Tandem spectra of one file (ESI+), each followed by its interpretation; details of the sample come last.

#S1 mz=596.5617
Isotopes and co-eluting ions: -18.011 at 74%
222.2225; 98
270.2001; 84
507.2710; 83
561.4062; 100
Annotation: Best ion formula, uncertain: C37H74NO4+. This scan alone may not settle the call. Some main peaks are unassigned, so the spectrum may be mixed. Retention time: 16.0 min. CE 30.

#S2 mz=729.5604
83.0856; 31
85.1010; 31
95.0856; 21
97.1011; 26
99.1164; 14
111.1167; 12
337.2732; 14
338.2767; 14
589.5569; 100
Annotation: Best ion formula, uncertain: C41H79NO7P+. What was isolated is the M+1 isotope of that ion. Confidence 0.63. Retention time: 16.0 min. CE 30.

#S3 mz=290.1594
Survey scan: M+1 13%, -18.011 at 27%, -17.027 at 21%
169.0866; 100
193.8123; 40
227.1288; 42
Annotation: Composition C13H24NO6+; not identified further. This scan alone may not settle the call. Retention time: 16.0 min. CE 30.

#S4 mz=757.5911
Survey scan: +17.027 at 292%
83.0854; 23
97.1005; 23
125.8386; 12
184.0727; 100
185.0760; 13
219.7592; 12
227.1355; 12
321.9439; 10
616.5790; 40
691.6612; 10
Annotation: Best ion formula, uncertain: C43H83NO7P+. What was isolated is the M+1 isotope of that ion. Confidence 0.75. Retention time: 16.0 min. CE 30.

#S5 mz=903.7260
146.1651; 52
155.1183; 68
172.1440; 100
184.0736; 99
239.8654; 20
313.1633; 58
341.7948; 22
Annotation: Low-mass fragments fit 172.1440 C8H18N3O+, 146.1651 C7H20N3+. No formula scored well. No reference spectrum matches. Retention time: 16.0 min. CE 30.

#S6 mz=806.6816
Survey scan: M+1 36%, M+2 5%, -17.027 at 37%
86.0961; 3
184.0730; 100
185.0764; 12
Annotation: Probably SM 40:0;O3, C45H93N2O7P, as [M+H]+. What was isolated is the M+1 isotope of that ion. Confidence 0.78. Retention time: 16.0 min. CE 30.

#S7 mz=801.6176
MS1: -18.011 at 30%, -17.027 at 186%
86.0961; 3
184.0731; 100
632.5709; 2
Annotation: Tentatively CCCCCC=CCC=CCCCCCCCC(=O)OC(COC(=O)CCCCCCCCCCCCCCCCCCC)COP(=O)(O)OCCN(C)C or a related isomer (C45H86NO8P, [M+H]+). Class: Glycerophospholipids. What was isolated is the M+1 isotope of that ion. Confidence 0.52. Retention time: 16.0 min. CE 30.

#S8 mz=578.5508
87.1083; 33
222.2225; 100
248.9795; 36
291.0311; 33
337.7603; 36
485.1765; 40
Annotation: Composition C37H72NO3+; not identified further. This scan alone may not settle the call. Some main peaks are unassigned, so the spectrum may be mixed. The spectrum may be mixed. Retention time: 16.0 min. CE 30.

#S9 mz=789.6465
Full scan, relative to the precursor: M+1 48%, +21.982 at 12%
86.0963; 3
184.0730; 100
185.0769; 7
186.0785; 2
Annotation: Best ion formula, uncertain: C44H90N2O7P+. Confidence 0.78. Retention time: 16.0 min. CE 30.
Fragment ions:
184.0730 = C5H15NO4P+

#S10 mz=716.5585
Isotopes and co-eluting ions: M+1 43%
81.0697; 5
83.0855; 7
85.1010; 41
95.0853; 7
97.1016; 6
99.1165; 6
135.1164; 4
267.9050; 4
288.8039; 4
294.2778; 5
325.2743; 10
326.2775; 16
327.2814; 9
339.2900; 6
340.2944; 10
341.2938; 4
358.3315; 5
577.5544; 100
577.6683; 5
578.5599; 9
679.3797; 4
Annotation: Best ion formula, uncertain: C40H79NO7P+. Confidence 0.74. Retention time: 16.0 min. CE 30.
Fragment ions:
81.0697 = C6H9+
83.0855 = C6H11+
85.1010 = C6H13+
95.0853 = C7H11+
97.1016 = C7H13+
99.1165 = C7H15+
135.1164 = C10H15+
294.2778 = C19H36NO+
358.3315 = C21H44NO3+
577.5544 = C38H73O3+

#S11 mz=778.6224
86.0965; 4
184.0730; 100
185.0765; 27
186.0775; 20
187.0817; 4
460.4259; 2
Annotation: Probably PC 35:0, C43H86NO8P, as [M+H]+. What was isolated is the M+2 isotope of that ion. Confidence 0.87. Retention time: 16.0 min. CE 30.

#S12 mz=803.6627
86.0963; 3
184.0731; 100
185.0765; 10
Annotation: Best ion formula, uncertain: C45H92N2O7P+. Confidence 0.72. The spectrum may be mixed. Retention time: 16.0 min. CE 30.
Fragment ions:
184.0731 = C5H15NO4P+

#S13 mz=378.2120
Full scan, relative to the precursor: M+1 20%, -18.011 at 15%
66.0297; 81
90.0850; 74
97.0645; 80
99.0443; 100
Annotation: Best ion formula, uncertain: C17H32NO8+. Confidence 0.52. Retention time: 16.0 min. CE 30.
Fragment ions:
97.0645 = C6H9O+
99.0443 = C5H7O2+

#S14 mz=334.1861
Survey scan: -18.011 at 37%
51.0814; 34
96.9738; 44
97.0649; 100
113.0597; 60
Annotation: Best ion formula, uncertain: C15H28NO7+. This scan alone may not settle the call. Confidence 0.86. Retention time: 16.0 min. CE 30.
Fragment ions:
97.0649 = C6H9O+
113.0597 = C6H9O2+

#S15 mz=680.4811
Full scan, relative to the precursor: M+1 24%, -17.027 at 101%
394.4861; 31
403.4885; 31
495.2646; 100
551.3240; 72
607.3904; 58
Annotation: [M+NH4]+ of C42H63O4P; best candidate, uncertain: Tris(2,4-di-tert-butylphenyl)phosphate, CC(C)(C)c1ccc(OP(=O)(Oc2ccc(C(C)(C)C)cc2C(C)(C)C)Oc2ccc(C(C)(C)C)cc2C(C)(C)C)c(C(C)(C)C)c1. This scan alone may not settle the call. Confidence 0.55. Retention time: 16.0 min. CE 30.
Fragment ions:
495.2646 = C30H40O4P+
607.3904 = C38H56O4P+ loss of C4H11N
Chance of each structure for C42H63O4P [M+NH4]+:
Tris(2,4-di-tert-butylphenyl)phosphate, CC(C)(C)c1ccc(OP(=O)(Oc2ccc(C(C)(C)C)cc2C(C)(C)C)Oc2ccc(C(C)(C)C)cc2C(C)(C)C)c(C(C)(C)C)c1 0.55
not listed 0.45

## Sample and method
Source: Caenorhabditis elegans
Mass spectrometer: Thermo Orbitrap ID-X Tribrid
Genotype: wild type
Time: day 1 adult
Method: positive mode lipidomics, C18
Medium: NGM plates with OP50, 51 mM NaCl
Material: whole worms (day 1 adults)
This injection: sample source: C.Elegans tissue
Project: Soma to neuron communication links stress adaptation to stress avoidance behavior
